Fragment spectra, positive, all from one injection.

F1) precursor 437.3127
>40%: 308.1968 [C16H26N3O3+], 374.2436 [C21H32N3O3+], 392.2539 [C21H34N3O4+] | <10%: 210.1851, 227.2116
Call: Best ion formula, uncertain: C23H41N4O4+. Eluted at 597 s.

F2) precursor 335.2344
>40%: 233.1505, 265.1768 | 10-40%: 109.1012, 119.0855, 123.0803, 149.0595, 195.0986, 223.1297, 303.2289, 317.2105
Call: Small ions: 119.0855 C9H11+, 109.1012 C8H13+. Eluted at 698 s.

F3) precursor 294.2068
>40%: 221.0875, 277.1787 [C17H25O3+] | 10-40%: 276.2424 | <10%: 210.1734, 238.2736, 252.2297, 259.2318, 266.2630
Call: Best ion formula, uncertain: C17H28NO3+. Eluted at 682 s.

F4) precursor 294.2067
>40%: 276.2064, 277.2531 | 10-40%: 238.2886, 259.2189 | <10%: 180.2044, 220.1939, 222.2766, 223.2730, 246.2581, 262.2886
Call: Best ion formula, uncertain: C17H28NO3+. Some main peaks are unassigned, so the spectrum may be mixed. Eluted at 622 s.

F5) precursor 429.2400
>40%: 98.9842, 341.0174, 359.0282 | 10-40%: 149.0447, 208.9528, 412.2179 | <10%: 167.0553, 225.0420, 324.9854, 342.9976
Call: Reads as siloxane background ion. Eluted at 563 s.

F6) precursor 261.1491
>40%: 215.1430 [C15H19O+], 243.1379 [C16H19O2+], 261.1484 [C16H21O3+ precursor] | 10-40%: 128.1071, 185.1774, 187.1117 [C13H15O+], 201.1273 [C14H17O+], 233.1536 [C15H21O2+] | <10%: 139.0754 [C8H11O2+], 149.0597 [C9H9O2+]
Call: Ion C16H21O3+, likely [M+H]+ of C16H20O3; structure open. Eluted at 574 s.

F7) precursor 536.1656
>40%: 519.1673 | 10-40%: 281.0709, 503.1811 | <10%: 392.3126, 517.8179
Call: Reads as siloxane background ion. A better scan would help confirm this. Eluted at 627 s.

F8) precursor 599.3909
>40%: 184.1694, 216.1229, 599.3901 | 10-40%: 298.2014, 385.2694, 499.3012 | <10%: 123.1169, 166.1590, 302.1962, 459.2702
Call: Small ions: 166.1590 C11H20N+, 123.1169 C9H15+. Eluted at 587 s.

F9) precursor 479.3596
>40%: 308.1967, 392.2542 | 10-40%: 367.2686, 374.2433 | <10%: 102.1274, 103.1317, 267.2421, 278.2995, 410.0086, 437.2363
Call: Small ions: 102.1274 C6H16N+. Ranked ion formulas (unconfirmed): C26H47N4O4+ (score 0.15, explains 70%). Eluted at 650 s.

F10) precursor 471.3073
>40%: 371.2174 [C18H31N2O6+], 471.3054 [C24H43N2O7+ precursor] | 10-40%: 331.1860 [C15H27N2O6+] | <10%: 123.1168 [C9H15+], 162.0760 [C6H12NO4+], 184.1692 [C11H22NO+], 202.1070 [C9H16NO4+], 302.1960 [C15H28NO5+], 324.2166 [C18H30NO4+], 424.3057
Call: Best ion formula, uncertain: C24H43N2O7+. Eluted at 562 s.

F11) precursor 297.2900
>40%: 279.2317, 297.2897 [C18H37N2O+ precursor] | 10-40%: 99.0918 [C5H11N2+], 109.1012 [C8H13+], 140.1433 [C9H18N+] | <10%: 123.1168 [C9H15+], 149.1324 [C11H17+], 175.0752, 233.2261 [C17H29+], 261.2211
Call: Ion C18H37N2O+, likely [M+H]+ of C18H36N2O; structure open. Eluted at 623 s.
Possible structures for C18H36N2O [M+H]+ (probability): N-(2,2,6,6-tetramethylpiperidin-4-yl)nonanamide, CCCCCCCCC(=O)NC1CC(C)(C)NC(C)(C)C1: 0.16; CC1(C)CC(OC2CC(C)(C)NC(C)(C)C2)CC(C)(C)N1: 0.14; CC1(C)CCCC(C)(C)N1N1C(C)(C)CC(O)CC1(C)C: 0.10; something else: 0.60

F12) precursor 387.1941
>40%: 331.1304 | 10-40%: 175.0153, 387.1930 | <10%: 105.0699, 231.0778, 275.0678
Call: Losses from the precursor: C4H8 to 331.1304. Ranked ion formulas (unconfirmed): C19H32O6P+ (score 0.14, explains 100%). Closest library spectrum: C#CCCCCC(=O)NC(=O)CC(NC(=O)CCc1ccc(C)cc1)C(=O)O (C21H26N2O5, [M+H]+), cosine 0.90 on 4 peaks; too weak to name it. Eluted at 594 s.

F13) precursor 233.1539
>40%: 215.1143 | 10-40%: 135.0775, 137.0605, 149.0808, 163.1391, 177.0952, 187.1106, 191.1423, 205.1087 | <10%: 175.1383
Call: Best ion formula, uncertain: C15H21O2+. A better scan would help confirm this. Some main peaks are unassigned, so the spectrum may be mixed. Eluted at 649 s.

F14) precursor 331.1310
>40%: 175.0153 [C6H8O4P+], 331.1304 [C15H24O6P+ precursor] | 10-40%: 231.0778 [C10H16O4P+], 275.0678 [C11H16O6P+] | <10%: 101.0598 [C5H9O2+], 149.0596, 181.0258, 196.1693, 227.0466 [C10H12O4P+], 278.2112
Call: Best ion formula, uncertain: C15H24O6P+. Eluted at 567 s.
Possible structures for C15H23O6P [M+H]+ (probability): CCCCOP(=O)(OCC1(CO)COC1)Oc1ccccc1 (in silico): 0.15; something else: 0.85

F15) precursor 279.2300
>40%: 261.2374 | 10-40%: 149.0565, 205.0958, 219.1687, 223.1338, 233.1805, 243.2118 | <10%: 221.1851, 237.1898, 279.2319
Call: Composition C18H31O2+; not identified further. A better scan would help confirm this. Some main peaks are unassigned, so the spectrum may be mixed. Eluted at 626 s.

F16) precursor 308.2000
>40%: 207.1124 [C11H15N2O2+], 308.1969 [C16H26N3O3+ precursor] | 10-40%: 224.1390 [C11H18N3O2+] | <10%: 102.0914 [C5H12NO+], 140.1432, 225.1231 [C11H17N2O3+], 270.7230, 290.1872 [C16H24N3O2+], 291.1704 [C16H23N2O3+]
Call: Ion C16H26N3O3+, likely [M+H]+ of C16H25N3O3; structure open. Eluted at 652 s.

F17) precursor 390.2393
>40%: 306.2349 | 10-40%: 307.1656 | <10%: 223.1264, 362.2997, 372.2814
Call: Best ion formula, uncertain: C21H32N3O4+. A better scan would help confirm this. Some main peaks are unassigned, so the spectrum may be mixed. Eluted at 725 s.

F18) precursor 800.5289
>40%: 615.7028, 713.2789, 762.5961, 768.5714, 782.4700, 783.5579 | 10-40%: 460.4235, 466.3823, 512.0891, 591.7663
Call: Best ion formula, uncertain: C42H70N7O8+. This ion alone may not settle the call. Some main peaks are unassigned, so the spectrum may be mixed. Eluted at 603 s.

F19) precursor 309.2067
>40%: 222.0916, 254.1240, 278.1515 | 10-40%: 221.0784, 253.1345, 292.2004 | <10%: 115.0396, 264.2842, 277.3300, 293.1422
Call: Composition C18H29O4+; not identified further. A better scan would help confirm this. Some main peaks are unassigned, so the spectrum may be mixed. Eluted at 674 s.

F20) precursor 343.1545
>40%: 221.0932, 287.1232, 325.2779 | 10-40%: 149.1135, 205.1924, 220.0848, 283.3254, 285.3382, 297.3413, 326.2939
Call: Best ion formula, uncertain: C20H23O5+. Some main peaks are unassigned, so the spectrum may be mixed. Eluted at 713 s.

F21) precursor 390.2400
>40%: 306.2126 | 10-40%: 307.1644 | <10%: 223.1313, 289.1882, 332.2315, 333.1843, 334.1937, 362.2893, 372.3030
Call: Ranked ion formulas (unconfirmed): C19H37NO5P+ (score 0.14, explains 58%). Eluted at 607 s.

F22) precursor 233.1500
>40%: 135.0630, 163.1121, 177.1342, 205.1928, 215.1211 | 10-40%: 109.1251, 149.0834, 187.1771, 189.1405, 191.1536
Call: Best ion formula, uncertain: C13H22NaO2+. This ion alone may not settle the call. Some main peaks are unassigned, so the spectrum may be mixed. Eluted at 727 s.

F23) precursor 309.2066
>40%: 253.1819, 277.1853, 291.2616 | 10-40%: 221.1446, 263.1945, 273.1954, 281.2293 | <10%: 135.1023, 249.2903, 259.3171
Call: Composition C18H29O4+; not identified further. A better scan would help confirm this. Some main peaks are unassigned, so the spectrum may be mixed. Eluted at 552 s.

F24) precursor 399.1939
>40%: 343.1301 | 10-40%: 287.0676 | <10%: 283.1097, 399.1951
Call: Losses from the precursor: C4H8 to 343.1301. Ranked ion formulas (unconfirmed): C20H32O6P+ (score 0.24, explains 100%). Eluted at 717 s.

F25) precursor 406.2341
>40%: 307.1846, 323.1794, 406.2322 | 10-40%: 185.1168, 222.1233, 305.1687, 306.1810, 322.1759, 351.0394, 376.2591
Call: Best ion formula, uncertain: C21H32N3O5+. A better scan would help confirm this. Eluted at 553 s.

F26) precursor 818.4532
>40%: 129.0546 [C6H9O3+], 183.1013 [C10H15O3+], 201.1118 [C10H17O4+] | 10-40%: 111.0441 [C6H7O2+], 255.1587 [C14H23O4+], 329.1593 [C16H25O7+], 401.2169 [C20H33O8+] | <10%: 101.0598 [C5H9O2+], 147.0651 [C6H11O4+], 311.1486 [C16H23O6+]
Call: [M+NH4]+ of C40H64O16; best candidate, uncertain: O=C1CCCCC(=O)OCCCCOC(=O)CCCCC(=O)OCCCCOC(=O)CCCCC(=O)OCCCCOC(=O)CCCCC(=O)OCCCCO1. Eluted at 658 s.
Possible structures for C40H64O16 [M+NH4]+ (probability): O=C1CCCCC(=O)OCCCCOC(=O)CCCCC(=O)OCCCCOC(=O)CCCCC(=O)OCCCCOC(=O)CCCCC(=O)OCCCCO1: 0.61; something else: 0.39

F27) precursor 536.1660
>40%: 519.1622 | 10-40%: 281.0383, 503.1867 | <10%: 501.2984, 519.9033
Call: Reads as siloxane background ion. A better scan would help confirm this. Eluted at 692 s.

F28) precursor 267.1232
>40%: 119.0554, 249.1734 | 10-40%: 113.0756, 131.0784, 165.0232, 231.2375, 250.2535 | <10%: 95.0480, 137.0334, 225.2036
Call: Best ion formula, uncertain: C14H19O5+. A better scan would help confirm this. Some main peaks are unassigned, so the spectrum may be mixed. Eluted at 578 s.

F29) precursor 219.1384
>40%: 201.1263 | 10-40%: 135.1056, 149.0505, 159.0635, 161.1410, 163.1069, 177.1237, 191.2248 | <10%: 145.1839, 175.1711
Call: Ion C14H19O2+, likely [M+H]+ of C14H18O2; structure open. Some main peaks are unassigned, so the spectrum may be mixed. Eluted at 574 s.

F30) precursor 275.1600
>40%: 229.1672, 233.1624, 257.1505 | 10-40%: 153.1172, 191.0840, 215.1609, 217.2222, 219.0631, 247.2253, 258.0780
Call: Losses from the precursor: H2O to 257.1505. Ranked ion formulas (unconfirmed): C12H23N2O5+ (score 0.80, explains 35%). The first would be C12H22N2O5 as [M+H]+. Eluted at 702 s.

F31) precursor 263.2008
>40%: 263.2006 [C17H27O2+ precursor] | 10-40%: 132.1383, 135.0805 [C9H11O+], 149.0961 [C10H13O+], 151.0754 [C9H11O2+], 175.1118 [C12H15O+], 179.1066 [C11H15O2+], 189.1273 [C13H17O+], 235.1328 | <10%: 123.1169 [C9H15+]
Call: Best ion formula, uncertain: C17H27O2+. Eluted at 670 s.

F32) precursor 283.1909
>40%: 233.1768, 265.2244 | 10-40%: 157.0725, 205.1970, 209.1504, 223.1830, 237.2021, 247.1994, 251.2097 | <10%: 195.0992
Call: Best ion formula, uncertain: C16H27O4+. A better scan would help confirm this. Some main peaks are unassigned, so the spectrum may be mixed. Eluted at 621 s.

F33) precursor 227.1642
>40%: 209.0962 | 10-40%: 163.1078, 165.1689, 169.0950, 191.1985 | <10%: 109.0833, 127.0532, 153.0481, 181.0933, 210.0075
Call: Best ion formula, uncertain: C13H23O3+. A better scan would help confirm this. Some main peaks are unassigned, so the spectrum may be mixed. Eluted at 630 s.

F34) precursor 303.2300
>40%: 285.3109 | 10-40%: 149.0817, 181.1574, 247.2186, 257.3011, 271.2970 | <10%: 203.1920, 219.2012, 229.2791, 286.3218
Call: Composition C18H32NaO2+; not identified further. This ion alone may not settle the call. Eluted at 711 s.

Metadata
Source: Homo sapiens
MS platform: LTQ Orbitrap Velos
Study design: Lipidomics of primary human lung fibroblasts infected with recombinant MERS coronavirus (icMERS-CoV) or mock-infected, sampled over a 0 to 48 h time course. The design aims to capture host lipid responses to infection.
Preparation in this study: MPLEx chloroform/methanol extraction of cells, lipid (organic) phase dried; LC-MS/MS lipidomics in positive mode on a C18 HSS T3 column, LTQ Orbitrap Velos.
Sample metadata: treatment: mock infection (control); time: 36 h; method: lipidomics LC-MS/MS, HSST3 column, positive mode; material: primary lung fibroblasts
Study: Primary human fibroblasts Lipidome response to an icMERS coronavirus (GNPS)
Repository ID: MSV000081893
